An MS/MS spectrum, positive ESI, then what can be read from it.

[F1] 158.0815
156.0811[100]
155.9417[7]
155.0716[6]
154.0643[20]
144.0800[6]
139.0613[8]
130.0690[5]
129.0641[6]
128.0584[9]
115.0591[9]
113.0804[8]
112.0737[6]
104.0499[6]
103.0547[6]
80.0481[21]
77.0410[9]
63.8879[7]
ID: Best ion formula, uncertain: C7H12NO3+. This scan alone may not settle the call. Some main peaks are unassigned, so the spectrum may be mixed. Elutes at 13.4 min.

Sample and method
Acquired on: maXis
Run type: blank
Dataset: Cave Bacteria Metabolic Profiling
